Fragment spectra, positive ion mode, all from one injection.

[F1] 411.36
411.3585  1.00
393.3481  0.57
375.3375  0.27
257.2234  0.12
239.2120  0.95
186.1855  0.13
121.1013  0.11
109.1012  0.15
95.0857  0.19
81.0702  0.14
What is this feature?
Low-mass fragments fit 121.1013 C9H13+, 109.1012 C8H13+, 95.0857 C7H11+, 81.0702 C6H9+. Observed at 8.6 min.

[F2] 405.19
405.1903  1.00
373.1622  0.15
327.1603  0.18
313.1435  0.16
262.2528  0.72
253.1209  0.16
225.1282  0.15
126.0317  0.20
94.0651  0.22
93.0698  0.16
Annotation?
Low-mass fragments fit 94.0651 C6H8N+, 93.0698 C7H9+. Observed at 8.7 min.

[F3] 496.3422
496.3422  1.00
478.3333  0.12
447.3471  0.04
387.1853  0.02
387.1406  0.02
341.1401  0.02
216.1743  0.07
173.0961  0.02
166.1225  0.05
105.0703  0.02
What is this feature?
Low-mass fragments fit 105.0703 C8H9+. Observed at 8.7 min.

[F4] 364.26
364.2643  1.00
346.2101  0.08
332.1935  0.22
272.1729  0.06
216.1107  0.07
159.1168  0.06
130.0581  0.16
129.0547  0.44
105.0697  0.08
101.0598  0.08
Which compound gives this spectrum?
Low-mass fragments fit 159.1168 C12H15+, 105.0697 C8H9+. Observed at 9.1 min.

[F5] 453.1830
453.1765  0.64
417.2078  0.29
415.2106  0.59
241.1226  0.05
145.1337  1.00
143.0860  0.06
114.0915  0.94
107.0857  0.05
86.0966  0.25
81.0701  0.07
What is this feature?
Low-mass fragments fit 143.0860 C11H11+, 86.0966 C5H12N+, 81.0701 C6H9+. Observed at 9.2 min.

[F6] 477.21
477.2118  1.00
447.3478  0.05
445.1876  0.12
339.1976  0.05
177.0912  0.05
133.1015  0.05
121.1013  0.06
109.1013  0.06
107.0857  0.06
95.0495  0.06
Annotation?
Low-mass fragments fit 133.1015 C10H13+, 121.1013 C9H13+, 109.1013 C8H13+, 107.0857 C8H11+, 95.0495 C6H7O+. Observed at 9.3 min.

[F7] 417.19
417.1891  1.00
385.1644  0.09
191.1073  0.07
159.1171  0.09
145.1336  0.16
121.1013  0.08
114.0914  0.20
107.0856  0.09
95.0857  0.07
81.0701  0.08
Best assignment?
Low-mass fragments fit 159.1171 C12H15+, 121.1013 C9H13+, 107.0856 C8H11+, 95.0857 C7H11+, 81.0701 C6H9+. Observed at 9.3 min.

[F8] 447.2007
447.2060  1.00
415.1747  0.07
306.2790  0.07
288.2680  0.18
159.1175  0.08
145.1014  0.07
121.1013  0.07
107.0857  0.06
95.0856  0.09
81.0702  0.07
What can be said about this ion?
Low-mass fragments fit 159.1175 C12H15+, 121.1013 C9H13+, 107.0857 C8H11+, 95.0856 C7H11+, 81.0702 C6H9+. Observed at 9.4 min.

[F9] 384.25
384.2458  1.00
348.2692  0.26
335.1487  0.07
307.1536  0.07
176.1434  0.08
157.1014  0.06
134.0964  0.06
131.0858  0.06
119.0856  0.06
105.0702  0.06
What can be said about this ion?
Low-mass fragments fit 134.0964 C9H12N+, 131.0858 C10H11+, 119.0856 C9H11+, 105.0702 C8H9+. Observed at 9.5 min.

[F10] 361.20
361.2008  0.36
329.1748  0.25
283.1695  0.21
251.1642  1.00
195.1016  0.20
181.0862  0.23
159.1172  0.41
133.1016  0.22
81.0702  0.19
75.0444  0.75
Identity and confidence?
Low-mass fragments fit 159.1172 C12H15+, 133.1016 C10H13+, 81.0702 C6H9+, 75.0444 C3H7O2+. Observed at 9.8 min.

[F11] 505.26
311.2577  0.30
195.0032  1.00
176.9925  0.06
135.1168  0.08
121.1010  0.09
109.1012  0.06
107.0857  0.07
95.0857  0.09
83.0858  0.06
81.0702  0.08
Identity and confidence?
Low-mass fragments fit 135.1168 C10H15+, 121.1010 C9H13+, 109.1012 C8H13+, 107.0857 C8H11+, 95.0857 C7H11+, 83.0858 C6H11+, 81.0702 C6H9+. Observed at 10.0 min.

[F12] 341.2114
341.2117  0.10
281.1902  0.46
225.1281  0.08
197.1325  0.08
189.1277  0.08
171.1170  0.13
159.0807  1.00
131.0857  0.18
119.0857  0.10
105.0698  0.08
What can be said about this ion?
Low-mass fragments fit 171.1170 C13H15+, 131.0857 C10H11+, 119.0857 C9H11+, 105.0698 C8H9+. Observed at 10.1 min.

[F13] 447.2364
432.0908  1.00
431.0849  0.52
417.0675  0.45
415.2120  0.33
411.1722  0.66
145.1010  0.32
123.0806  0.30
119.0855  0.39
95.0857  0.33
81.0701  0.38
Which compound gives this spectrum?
Low-mass fragments fit 119.0855 C9H11+, 95.0857 C7H11+, 81.0701 C6H9+. Observed at 10.2 min.

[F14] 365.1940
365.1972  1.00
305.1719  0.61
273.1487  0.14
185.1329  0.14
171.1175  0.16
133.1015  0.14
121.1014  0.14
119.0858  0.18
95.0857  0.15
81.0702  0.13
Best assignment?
Low-mass fragments fit 171.1175 C13H15+, 133.1015 C10H13+, 121.1014 C9H13+, 119.0858 C9H11+, 95.0857 C7H11+, 81.0702 C6H9+. Observed at 10.2 min.

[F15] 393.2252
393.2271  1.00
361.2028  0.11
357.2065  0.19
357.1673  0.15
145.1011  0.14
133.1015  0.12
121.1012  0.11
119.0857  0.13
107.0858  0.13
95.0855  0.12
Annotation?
Low-mass fragments fit 133.1015 C10H13+, 121.1012 C9H13+, 119.0857 C9H11+, 107.0858 C8H11+, 95.0855 C7H11+. Observed at 10.4 min.

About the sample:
Source given for the study: environmental samples
Instrument: Q Exactive
Preparation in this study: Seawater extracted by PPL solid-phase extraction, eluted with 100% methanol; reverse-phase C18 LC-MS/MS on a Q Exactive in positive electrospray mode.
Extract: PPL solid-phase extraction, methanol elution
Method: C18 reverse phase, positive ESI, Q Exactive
Material: seawater dissolved organic matter
Dataset: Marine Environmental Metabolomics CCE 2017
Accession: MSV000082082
